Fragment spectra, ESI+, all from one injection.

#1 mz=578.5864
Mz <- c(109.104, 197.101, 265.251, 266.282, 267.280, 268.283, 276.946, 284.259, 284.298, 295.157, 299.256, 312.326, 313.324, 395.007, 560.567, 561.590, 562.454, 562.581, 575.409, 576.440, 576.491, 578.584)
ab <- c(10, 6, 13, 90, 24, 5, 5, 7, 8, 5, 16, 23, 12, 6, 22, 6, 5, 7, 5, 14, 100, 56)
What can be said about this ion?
Tentative composition C38H76NO2+. Retention 9.4 min.

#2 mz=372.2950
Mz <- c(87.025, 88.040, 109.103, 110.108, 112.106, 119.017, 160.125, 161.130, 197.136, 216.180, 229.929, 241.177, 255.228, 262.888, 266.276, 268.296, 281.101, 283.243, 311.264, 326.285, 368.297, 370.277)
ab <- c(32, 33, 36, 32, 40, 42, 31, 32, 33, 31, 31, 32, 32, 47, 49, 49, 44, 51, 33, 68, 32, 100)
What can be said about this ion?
Formula candidates: C21H42NO2S+, score 0.20. Fragments with one fitting formula: 88.040 C3H6NO2+. Retention 7.9 min.

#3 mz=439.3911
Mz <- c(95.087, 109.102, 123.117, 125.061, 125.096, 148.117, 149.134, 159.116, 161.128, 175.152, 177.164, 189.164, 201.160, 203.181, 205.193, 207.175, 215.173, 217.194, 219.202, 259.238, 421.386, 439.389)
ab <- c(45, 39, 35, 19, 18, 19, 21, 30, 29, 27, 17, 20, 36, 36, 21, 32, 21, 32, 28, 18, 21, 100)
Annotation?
Tentative composition C31H51O+. Retention 8.7 min.

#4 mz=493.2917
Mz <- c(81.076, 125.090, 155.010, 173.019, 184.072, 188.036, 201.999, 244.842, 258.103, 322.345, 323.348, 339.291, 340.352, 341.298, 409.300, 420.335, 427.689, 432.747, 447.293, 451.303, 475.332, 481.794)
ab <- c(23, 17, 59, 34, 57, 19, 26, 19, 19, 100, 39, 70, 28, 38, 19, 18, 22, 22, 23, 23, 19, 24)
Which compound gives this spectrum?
Unknown. Retention 7.4 min.

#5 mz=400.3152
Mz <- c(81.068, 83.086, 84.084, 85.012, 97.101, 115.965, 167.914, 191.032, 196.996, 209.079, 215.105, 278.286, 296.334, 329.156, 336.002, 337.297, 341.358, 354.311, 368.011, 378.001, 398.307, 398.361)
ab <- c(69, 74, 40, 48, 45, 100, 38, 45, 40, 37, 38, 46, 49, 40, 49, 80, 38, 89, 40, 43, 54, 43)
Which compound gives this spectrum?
Fragments with one fitting formula: 97.101 C7H13+, 83.086 C6H11+. Retention 8.4 min.

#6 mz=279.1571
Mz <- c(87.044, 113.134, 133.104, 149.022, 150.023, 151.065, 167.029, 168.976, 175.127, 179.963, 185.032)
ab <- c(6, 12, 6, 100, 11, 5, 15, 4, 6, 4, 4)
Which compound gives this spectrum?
Tentative composition C14H24NaO4+. Retention 8.2 min.

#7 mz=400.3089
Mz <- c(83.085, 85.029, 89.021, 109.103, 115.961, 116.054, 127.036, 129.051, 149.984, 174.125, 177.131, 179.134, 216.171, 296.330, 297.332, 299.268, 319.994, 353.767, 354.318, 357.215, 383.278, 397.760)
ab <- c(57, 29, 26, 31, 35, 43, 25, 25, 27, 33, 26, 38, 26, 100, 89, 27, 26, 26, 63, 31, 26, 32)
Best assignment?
Fragments with one fitting formula: 85.029 C4H5O2+, 83.085 C6H11+. Retention 8.6 min.

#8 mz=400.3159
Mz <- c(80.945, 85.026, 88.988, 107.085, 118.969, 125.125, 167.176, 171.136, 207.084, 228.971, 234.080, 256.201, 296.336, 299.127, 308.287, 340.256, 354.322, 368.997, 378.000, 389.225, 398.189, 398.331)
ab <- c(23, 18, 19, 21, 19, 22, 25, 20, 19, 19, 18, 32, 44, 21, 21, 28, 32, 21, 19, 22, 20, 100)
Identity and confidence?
Fragments with one fitting formula: 107.085 C8H11+. Retention 7.8 min.

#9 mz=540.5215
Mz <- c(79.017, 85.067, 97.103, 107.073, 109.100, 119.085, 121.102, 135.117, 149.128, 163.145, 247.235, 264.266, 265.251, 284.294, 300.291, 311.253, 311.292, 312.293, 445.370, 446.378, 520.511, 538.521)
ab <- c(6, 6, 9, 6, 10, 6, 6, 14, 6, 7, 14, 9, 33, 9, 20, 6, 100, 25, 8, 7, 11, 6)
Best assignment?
Losses from the precursor: HF to 520.511. Fragments with one fitting formula: 149.128 C6H17N2O2+, 135.117 C10H15+, 121.102 C9H13+, 119.085 C9H11+, 109.100 C8H13+, 79.017 C5H3O+. Retention 9.3 min.

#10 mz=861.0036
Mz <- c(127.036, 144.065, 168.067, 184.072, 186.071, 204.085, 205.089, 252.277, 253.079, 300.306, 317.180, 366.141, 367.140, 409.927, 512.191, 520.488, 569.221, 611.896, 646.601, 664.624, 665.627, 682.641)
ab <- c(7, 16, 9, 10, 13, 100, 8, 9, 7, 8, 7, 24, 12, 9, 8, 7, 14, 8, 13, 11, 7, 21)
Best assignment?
Fragments with one fitting formula: 144.065 C6H10NO3+. Retention 6.8 min.

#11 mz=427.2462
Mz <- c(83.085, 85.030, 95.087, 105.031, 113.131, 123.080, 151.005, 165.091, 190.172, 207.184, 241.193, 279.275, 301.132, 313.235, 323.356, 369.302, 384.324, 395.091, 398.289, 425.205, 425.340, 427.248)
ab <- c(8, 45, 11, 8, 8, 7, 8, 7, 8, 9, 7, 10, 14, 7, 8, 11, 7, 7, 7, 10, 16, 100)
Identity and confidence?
Fragments with one fitting formula: 113.131 C8H17+, 83.085 C6H11+. Retention 7.0 min.

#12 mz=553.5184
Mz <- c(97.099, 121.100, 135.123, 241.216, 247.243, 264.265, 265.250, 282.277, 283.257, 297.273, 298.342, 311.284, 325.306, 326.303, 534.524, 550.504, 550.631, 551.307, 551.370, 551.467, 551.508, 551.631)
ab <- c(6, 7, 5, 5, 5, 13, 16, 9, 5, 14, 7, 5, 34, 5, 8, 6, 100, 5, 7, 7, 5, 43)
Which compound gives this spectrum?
Tentative composition C35H69O4+. Some main peaks are unassigned, so the spectrum may be mixed. Retention 10.0 min.

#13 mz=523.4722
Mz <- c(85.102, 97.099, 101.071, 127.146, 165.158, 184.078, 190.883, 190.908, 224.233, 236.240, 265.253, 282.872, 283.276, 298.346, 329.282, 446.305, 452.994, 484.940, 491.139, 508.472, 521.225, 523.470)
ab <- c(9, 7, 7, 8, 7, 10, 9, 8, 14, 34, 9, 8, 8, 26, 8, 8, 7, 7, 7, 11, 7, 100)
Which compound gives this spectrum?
Fragments with one fitting formula: 101.071 C4H9N2O+, 85.102 C6H13+. Retention 8.9 min.

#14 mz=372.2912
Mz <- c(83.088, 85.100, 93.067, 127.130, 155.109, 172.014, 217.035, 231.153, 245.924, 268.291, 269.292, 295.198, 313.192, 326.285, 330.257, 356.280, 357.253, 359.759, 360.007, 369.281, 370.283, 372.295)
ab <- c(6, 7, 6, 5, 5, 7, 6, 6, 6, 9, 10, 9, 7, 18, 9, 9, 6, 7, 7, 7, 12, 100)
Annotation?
Losses from the precursor: CH2O2 to 326.285. Fragments with one fitting formula: 85.100 C6H13+. Retention 7.0 min.

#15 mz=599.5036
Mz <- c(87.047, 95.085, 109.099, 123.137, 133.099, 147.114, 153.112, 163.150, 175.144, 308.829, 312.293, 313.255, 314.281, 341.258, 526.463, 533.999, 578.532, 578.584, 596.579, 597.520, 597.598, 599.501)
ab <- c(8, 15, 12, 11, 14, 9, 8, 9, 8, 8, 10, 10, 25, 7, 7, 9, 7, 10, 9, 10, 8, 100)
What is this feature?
Tentative composition C39H67O4+. Retention 9.9 min.

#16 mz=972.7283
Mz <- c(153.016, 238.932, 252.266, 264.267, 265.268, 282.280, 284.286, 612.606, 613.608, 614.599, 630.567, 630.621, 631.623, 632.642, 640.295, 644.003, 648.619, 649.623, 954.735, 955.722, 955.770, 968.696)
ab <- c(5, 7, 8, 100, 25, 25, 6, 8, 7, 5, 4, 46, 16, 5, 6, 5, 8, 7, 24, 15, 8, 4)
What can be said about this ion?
C54H102NO13+; most likely C54H101NO13 as [M+H]+. No structure assigned. Class: Sphingolipids. (p = 0.74). Retention 6.9 min.
Peak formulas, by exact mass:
  630.621: C42H80NO2+
  630.567: C37H76NO6+
  613.608: C39H81O4+
  612.606: C42H78NO+
  282.280: C18H36NO+
  264.267: C18H34N+
  252.266: C17H34N+

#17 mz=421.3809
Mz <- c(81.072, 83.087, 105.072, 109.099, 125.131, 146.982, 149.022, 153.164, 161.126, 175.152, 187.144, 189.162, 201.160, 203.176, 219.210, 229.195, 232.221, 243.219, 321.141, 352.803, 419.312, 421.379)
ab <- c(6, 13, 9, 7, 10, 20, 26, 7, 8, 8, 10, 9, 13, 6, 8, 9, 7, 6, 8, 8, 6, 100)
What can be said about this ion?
Tentative composition C31H49+. A better scan would help confirm this. Retention 8.8 min.

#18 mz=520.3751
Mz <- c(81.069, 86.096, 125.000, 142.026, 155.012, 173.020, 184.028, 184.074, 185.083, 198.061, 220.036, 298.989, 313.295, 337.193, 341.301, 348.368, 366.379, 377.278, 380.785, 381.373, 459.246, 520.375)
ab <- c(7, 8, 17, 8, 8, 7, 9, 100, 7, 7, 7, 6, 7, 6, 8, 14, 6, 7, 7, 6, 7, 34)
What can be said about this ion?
Tentative composition C27H55NO6P+. (p = 0.69). Retention 6.7 min.
Peak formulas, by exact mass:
  520.375: precursor
  381.373: C25H49O2+
  377.278: C20H42O4P+
  220.036: C7H11NO5P+
  173.020: C3H10O6P+
  142.026: C2H9NO4P+
  125.000: C2H6O4P+
  86.096: C5H12N+
  81.069: C6H9+

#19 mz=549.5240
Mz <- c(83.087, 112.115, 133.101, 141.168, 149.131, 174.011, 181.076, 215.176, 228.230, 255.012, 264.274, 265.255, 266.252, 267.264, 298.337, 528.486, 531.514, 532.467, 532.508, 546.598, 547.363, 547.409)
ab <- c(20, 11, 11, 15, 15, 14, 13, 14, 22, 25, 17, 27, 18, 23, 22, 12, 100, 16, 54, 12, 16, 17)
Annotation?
The ion is C36H69O3+. Another ion of the same compound would help confirm this. Some main peaks are unassigned, so the spectrum may be mixed. Retention 9.4 min.

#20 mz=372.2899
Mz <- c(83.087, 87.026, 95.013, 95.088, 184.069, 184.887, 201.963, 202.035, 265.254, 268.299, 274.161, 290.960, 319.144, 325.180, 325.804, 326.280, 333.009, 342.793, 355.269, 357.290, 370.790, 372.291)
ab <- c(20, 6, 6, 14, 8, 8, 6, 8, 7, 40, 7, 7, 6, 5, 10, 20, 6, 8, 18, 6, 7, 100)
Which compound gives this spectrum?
Tentative composition C24H38NO2+. Retention 8.6 min.

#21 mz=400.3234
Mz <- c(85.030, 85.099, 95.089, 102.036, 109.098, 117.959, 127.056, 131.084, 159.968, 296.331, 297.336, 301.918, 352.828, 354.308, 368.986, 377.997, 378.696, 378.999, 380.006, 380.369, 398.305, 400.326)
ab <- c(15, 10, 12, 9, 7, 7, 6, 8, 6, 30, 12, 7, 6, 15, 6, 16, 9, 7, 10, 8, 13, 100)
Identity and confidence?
Unassigned. Retention 8.3 min.

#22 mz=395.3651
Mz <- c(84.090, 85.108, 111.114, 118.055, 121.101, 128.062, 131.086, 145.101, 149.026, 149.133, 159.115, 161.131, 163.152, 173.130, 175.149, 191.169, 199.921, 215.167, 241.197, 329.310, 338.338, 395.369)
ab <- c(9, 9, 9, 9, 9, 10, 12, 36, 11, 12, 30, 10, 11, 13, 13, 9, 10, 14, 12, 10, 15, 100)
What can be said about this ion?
Tentative composition C29H47+. A better scan would help confirm this. Retention 8.3 min.

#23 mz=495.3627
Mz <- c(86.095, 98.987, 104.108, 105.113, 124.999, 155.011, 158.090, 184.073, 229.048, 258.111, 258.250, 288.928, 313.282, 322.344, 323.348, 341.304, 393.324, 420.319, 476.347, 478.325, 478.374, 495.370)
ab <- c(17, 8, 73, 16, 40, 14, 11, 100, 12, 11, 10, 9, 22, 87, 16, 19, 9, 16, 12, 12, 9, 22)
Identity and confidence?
Fragments with one fitting formula: 104.108 C5H14NO+. Commonly read as 104.108 (choline), though other structures fit. Retention 6.6 min.

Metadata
Source: Homo sapiens
MS platform: impact
Sample: time: day 18; method: C18 reverse phase, ESI positive, Maxis Impact HD; material: feces; extract: ethanol-water (9:1); clinical group: healthy
Study: Malawi Legume Study
Tags: Stool, metabolomics
